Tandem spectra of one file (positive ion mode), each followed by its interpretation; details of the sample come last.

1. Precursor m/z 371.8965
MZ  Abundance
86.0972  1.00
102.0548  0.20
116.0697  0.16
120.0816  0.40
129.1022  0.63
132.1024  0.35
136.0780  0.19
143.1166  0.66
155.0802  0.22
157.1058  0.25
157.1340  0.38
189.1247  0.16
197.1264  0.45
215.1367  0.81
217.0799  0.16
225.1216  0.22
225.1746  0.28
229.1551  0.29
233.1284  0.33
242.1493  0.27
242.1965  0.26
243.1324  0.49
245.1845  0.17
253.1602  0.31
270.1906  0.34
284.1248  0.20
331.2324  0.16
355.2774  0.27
By mass alone: 129.1022 C6H13N2O+, 102.0548 C4H8NO2+. Retention time: 207 s.

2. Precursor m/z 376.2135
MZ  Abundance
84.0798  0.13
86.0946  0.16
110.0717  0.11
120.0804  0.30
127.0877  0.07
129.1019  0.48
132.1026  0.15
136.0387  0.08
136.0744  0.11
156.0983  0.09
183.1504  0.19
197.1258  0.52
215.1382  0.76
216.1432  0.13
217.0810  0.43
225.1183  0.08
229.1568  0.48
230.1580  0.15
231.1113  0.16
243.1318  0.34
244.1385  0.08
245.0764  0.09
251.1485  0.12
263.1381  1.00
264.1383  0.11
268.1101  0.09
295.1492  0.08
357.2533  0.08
By mass alone: 129.1019 C6H13N2O+, 120.0804 C8H10N+. Often a marker: 120.0804 (phenylalanine immonium); isomers are possible. Retention time: 207 s.

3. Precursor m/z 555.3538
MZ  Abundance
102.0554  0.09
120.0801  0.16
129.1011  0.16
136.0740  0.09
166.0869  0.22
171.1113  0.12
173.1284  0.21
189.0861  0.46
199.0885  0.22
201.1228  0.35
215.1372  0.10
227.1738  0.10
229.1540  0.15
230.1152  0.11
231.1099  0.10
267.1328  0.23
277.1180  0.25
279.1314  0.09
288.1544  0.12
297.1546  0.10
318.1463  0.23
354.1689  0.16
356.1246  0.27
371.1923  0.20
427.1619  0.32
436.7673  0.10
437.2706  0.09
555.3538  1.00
By mass alone: 173.1284 C8H17N2O2+, 120.0801 C8H10N+. Often a marker: 120.0801 (phenylalanine immonium); isomers are possible. Retention time: 207 s.

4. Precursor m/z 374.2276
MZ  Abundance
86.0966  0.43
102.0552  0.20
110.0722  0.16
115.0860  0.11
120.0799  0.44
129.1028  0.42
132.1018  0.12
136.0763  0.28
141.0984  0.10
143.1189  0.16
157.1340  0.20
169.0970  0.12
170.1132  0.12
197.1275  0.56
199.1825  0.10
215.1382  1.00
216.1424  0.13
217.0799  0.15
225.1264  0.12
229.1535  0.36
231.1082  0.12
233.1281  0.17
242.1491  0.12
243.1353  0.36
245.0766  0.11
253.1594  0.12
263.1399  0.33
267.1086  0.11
Best ion formula, uncertain: C17H32N3O6+. (p = 0.79). Retention time: 207 s.
Possible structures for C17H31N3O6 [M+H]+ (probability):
  Glu-Ile-Leu, CCC(C)C(NC(=O)C(N)CCC(=O)O)C(=O)NC(CC(C)C)C(=O)O, p=0.07
  Leu-Glu-Leu, CC(C)CC(N)C(=O)NC(CCC(=O)O)C(=O)NC(CC(C)C)C(=O)O, p=0.06
  Ile-Glu-Ile, CCC(C)C(N)C(=O)NC(CCC(=O)O)C(=O)NC(C(=O)O)C(C)CC, p=0.06
  Leu-Glu-Ile, CCC(C)C(NC(=O)C(CCC(=O)O)NC(=O)C(N)CC(C)C)C(=O)O, p=0.06
  other, p=0.75
Peaks:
  86.0966 = C5H12N+
  102.0552 = C4H8NO2+
  115.0860 = C5H11N2O+
  120.0799 = C8H10N+
  132.1018 = C6H14NO2+
  169.0970 = C8H13N2O2+
  197.1275 = C10H17N2O2+ loss of C7H15NO4
  215.1382 = C10H19N2O3+ loss of C7H13NO3
  225.1264 = C16H17O+ loss of CH15N3O5
  229.1535 = C11H21N2O3+ loss of C6H11NO3
  242.1491 = C11H20N3O3+ loss of C6H12O3
  243.1353 = C14H17N3O+•
  245.0766 = C9H13N2O6+ loss of C8H19N

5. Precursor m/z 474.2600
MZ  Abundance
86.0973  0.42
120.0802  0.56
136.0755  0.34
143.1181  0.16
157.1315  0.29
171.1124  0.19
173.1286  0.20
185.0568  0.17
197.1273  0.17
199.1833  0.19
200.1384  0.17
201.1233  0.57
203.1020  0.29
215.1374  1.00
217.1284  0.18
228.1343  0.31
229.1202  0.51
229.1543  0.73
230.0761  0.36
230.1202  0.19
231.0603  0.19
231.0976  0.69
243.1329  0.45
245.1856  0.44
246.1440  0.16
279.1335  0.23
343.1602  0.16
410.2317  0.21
By mass alone: 171.1124 C8H15N2O2+, 136.0755 C8H10NO+, 120.0802 C8H10N+. Often a marker: 136.0755 (tyrosine immonium), 120.0802 (phenylalanine immonium); isomers are possible. Retention time: 207 s.

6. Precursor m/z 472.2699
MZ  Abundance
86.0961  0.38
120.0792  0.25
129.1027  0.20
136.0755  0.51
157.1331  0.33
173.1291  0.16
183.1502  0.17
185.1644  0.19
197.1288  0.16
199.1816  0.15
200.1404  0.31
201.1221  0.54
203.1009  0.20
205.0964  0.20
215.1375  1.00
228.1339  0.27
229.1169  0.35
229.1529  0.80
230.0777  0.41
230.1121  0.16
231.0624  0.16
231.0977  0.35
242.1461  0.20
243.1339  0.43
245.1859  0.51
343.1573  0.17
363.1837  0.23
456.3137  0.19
By mass alone: 157.1331 C8H17N2O+, 136.0755 C8H10NO+, 86.0961 C5H12N+. Often a marker: 136.0755 (tyrosine immonium), 86.0961 (leucine or isoleucine immonium); isomers are possible. Retention time: 207 s.

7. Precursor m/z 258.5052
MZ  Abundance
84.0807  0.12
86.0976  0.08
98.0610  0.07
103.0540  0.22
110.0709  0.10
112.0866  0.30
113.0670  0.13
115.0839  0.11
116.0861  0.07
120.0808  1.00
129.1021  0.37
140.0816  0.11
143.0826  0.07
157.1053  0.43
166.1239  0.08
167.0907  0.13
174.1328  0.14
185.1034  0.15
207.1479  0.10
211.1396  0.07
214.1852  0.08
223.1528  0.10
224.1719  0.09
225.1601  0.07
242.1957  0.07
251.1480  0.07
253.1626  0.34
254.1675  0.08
Not annotated. Retention time: 208 s.

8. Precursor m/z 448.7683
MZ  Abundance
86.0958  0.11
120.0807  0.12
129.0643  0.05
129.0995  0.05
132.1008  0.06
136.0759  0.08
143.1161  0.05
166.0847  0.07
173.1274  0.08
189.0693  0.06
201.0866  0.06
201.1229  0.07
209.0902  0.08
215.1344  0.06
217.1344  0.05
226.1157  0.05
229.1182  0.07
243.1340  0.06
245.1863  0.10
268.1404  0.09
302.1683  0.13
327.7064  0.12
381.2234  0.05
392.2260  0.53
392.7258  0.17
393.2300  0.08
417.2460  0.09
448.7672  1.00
By mass alone: 173.1274 C8H17N2O2+, 120.0807 C8H10N+, 86.0958 C5H12N+. Often a marker: 120.0807 (phenylalanine immonium), 86.0958 (leucine or isoleucine immonium); isomers are possible. Retention time: 208 s.

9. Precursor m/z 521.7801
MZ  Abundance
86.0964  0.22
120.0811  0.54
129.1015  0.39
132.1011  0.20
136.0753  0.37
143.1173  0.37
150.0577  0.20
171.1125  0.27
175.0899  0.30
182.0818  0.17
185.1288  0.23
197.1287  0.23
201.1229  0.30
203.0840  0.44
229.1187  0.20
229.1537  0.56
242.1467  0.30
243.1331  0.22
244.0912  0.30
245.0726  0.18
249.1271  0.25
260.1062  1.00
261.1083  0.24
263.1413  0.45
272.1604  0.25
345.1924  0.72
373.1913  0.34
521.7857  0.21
By mass alone: 171.1125 C8H15N2O2+, 143.1173 C7H15N2O+, 136.0753 C8H10NO+, 132.1011 C6H14NO2+, 129.1015 C6H13N2O+, 86.0964 C5H12N+. Often a marker: 136.0753 (tyrosine immonium), 86.0964 (leucine or isoleucine immonium); isomers are possible. Retention time: 209 s.

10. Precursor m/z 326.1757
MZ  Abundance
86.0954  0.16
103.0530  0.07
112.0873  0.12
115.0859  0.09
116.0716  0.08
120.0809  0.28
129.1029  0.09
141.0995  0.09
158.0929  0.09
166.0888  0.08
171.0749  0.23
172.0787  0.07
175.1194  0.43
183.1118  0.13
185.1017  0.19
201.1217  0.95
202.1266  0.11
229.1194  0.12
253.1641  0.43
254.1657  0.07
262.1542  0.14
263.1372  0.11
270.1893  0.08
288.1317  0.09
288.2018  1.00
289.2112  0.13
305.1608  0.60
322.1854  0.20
By mass alone: 115.0859 C5H11N2O+. Retention time: 209 s.

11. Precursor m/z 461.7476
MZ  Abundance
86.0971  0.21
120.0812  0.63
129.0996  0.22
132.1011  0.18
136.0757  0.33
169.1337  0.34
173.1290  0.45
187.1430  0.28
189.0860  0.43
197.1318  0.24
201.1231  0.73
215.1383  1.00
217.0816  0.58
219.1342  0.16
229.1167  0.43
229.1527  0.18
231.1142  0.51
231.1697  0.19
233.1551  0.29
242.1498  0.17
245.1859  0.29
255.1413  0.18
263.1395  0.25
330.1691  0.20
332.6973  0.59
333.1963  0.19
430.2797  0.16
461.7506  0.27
By mass alone: 132.1011 C6H14NO2+. Retention time: 210 s.

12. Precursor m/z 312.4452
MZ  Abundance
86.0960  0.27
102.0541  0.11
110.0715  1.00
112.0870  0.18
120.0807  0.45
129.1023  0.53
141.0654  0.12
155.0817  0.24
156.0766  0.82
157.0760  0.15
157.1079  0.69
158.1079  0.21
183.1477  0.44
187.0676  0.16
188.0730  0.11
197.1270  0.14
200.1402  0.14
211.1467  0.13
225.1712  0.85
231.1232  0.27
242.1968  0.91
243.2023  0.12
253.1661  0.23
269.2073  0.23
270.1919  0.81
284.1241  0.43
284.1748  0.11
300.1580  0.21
By mass alone: 112.0870 C5H10N3+, 102.0541 C4H8NO2+, 86.0960 C5H12N+. Often a marker: 86.0960 (leucine or isoleucine immonium); isomers are possible. Retention time: 210 s.

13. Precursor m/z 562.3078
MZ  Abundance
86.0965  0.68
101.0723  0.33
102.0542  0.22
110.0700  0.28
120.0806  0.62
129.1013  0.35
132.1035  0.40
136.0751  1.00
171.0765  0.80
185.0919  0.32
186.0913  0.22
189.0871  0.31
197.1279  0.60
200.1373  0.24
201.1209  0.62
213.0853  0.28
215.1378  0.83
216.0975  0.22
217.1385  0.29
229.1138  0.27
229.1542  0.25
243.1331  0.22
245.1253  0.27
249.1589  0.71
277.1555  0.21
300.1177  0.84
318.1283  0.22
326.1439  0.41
Best ion formula, uncertain: C24H44N5O10+. A better scan would help confirm this. (p = 0.68). Retention time: 210 s.
Peaks:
  86.0965 = C5H12N+
  102.0542 = C4H8NO2+
  110.0700 = C5H8N3+
  120.0806 = C8H10N+
  129.1013 = C6H13N2O+
  136.0751 = C8H10NO+
  171.0765 = C7H11N2O3+
  185.0919 = C8H13N2O3+
  186.0913 = C12H12NO+
  189.0871 = C7H13N2O4+
  197.1279 = C10H17N2O2+
  215.1378 = C10H19N2O3+
  216.0975 = C8H14N3O4+
  229.1138 = C5H17N4O6+
  229.1542 = C11H21N2O3+
  243.1331 = C11H19N2O4+
  249.1589 = C14H21N2O2+
  277.1555 = C18H19N3+•
  300.1177 = C12H18N3O6+
  318.1283 = C12H20N3O7+

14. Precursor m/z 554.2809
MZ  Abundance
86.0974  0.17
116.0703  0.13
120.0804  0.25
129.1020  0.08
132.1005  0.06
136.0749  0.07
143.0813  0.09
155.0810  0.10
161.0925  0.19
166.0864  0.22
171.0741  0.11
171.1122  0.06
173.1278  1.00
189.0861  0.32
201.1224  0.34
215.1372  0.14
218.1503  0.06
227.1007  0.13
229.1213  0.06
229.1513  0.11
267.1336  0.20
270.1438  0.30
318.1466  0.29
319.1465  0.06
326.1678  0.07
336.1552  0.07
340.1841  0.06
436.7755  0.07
Likely formula C25H39N5O9 ([M+H]+, ion C25H40N5O9+). (p = 0.84). Retention time: 211 s.
Possible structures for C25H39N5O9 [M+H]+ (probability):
  CC(C)CC(NC(=O)C(N)CO)C(=O)NC(CO)C(=O)NC(C(=O)NC(Cc1ccccc1)C(=O)O)C(C)O (in silico), p=0.07
  CCC(C)C(NC(=O)C(N)CO)C(=O)NC(CO)C(=O)NC(C(=O)NC(Cc1ccccc1)C(=O)O)C(C)O (in silico), p=0.04
  other, p=0.89
Peaks:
  116.0703 = C5H10NO2+
  120.0804 = C8H10N+
  129.1020 = C6H13N2O+
  136.0749 = C8H10NO+
  143.0813 = C6H11N2O2+
  155.0810 = C7H11N2O2+
  166.0864 = C9H12NO2+
  171.0741 = C5H9N5O2+•
  171.1122 = C8H15N2O2+
  173.1278 = C8H17N2O2+
  189.0861 = C7H13N2O4+
  201.1224 = C9H17N2O3+
  227.1007 = C8H13N5O3+•
  229.1213 = C15H17O2+
  267.1336 = C13H19N2O4+
  270.1438 = C12H20N3O4+

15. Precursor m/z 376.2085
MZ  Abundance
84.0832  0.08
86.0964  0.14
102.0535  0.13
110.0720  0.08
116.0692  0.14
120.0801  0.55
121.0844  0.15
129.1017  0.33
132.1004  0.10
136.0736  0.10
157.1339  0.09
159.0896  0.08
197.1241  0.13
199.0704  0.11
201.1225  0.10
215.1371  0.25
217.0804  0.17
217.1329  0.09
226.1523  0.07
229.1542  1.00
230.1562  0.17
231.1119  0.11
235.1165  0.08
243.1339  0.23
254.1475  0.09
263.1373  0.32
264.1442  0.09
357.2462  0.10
By mass alone: 129.1017 C6H13N2O+, 120.0801 C8H10N+, 86.0964 C5H12N+. Often a marker: 120.0801 (phenylalanine immonium); isomers are possible. Retention time: 211 s.

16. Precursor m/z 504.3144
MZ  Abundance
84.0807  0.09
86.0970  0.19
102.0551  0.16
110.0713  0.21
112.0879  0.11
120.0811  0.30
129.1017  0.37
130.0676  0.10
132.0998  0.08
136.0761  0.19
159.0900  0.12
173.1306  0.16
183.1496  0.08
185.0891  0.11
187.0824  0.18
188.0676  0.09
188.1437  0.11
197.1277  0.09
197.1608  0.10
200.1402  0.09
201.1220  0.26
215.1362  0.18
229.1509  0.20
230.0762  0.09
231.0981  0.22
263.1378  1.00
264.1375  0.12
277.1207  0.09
By mass alone: 129.1017 C6H13N2O+, 110.0713 C5H8N3+, 84.0807 C5H10N+. Often a marker: 110.0713 (histidine immonium); isomers are possible. Retention time: 212 s.

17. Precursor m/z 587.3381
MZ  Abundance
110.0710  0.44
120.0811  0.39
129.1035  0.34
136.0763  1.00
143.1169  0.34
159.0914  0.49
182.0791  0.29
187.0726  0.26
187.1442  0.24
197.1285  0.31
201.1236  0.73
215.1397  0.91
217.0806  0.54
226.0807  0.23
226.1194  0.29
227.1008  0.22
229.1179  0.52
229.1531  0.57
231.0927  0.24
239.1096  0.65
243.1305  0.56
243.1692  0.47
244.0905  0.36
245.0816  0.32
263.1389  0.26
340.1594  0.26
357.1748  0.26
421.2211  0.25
Best ion formula, uncertain: C26H47N6O9+. A better scan would help confirm this. (p = 0.78). Retention time: 213 s.
Peaks:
  110.0710 = C5H8N3+
  120.0811 = C8H10N+
  143.1169 = C7H15N2O+
  159.0914 = C10H11N2+
  182.0791 = C7H10N4O2+•
  187.0726 = C8H7N6+
  187.1442 = C9H19N2O2+
  197.1285 = C10H17N2O2+
  201.1236 = C9H17N2O3+
  217.0806 = C8H13N2O5+
  226.0807 = C9H12N3O4+
  226.1194 = C12H18O4+•
  227.1008 = C8H13N5O3+•
  229.1531 = C11H21N2O3+
  231.0927 = C4H15N4O7+
  243.1692 = C12H23N2O3+
  244.0905 = C7H12N6O4+•
  245.0816 = C15H9N4+
  263.1389 = C14H19N2O3+
  357.1748 = C15H25N4O6+

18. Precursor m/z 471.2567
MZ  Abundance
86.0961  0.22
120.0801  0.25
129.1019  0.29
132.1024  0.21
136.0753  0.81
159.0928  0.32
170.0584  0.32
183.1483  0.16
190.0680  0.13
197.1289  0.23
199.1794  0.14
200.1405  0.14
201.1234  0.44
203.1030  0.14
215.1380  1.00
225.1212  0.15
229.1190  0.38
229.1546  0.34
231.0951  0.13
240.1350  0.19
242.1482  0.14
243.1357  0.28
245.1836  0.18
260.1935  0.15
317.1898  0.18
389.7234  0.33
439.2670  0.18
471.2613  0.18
Best ion formula, uncertain: C20H35N6O7+. The call may need more than this one scan. (p = 0.51). Retention time: 214 s.
Peaks:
  86.0961 = C5H12N+
  120.0801 = C8H10N+
  129.1019 = C6H13N2O+
  132.1024 = C6H14NO2+
  136.0753 = C8H10NO+
  170.0584 = C9H6N4+•
  183.1483 = C10H19N2O+
  199.1794 = C11H23N2O+
  201.1234 = C9H17N2O3+
  203.1030 = C9H11N6+
  215.1380 = C10H19N2O3+
  225.1212 = C9H15N5O2+•
  229.1190 = C11H13N6+
  229.1546 = C11H21N2O3+
  231.0951 = C7H13N5O4+•
  240.1350 = C13H20O4+•
  242.1482 = C11H20N3O3+
  243.1357 = C14H17N3O+•

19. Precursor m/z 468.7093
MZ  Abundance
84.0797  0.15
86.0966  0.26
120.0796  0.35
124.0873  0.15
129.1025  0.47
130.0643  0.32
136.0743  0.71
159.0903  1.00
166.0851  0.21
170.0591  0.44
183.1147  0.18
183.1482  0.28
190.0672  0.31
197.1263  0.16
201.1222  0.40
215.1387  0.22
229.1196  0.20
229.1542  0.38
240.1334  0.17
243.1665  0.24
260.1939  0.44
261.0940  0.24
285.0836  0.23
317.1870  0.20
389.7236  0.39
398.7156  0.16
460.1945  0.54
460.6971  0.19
By mass alone: 130.0643 C9H8N+, 86.0966 C5H12N+. Often a marker: 130.0643 (indole methylene), 86.0966 (leucine or isoleucine immonium); isomers are possible. Retention time: 214 s.

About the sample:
Organism or sample type: Homo sapiens
Mass spectrometer: maXis
Extract: ethyl acetate and methanol
Material: sputum
Clinical group: cystic fibrosis
Method: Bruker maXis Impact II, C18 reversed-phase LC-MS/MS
Dataset: Longitudinal CF Sputum Samples
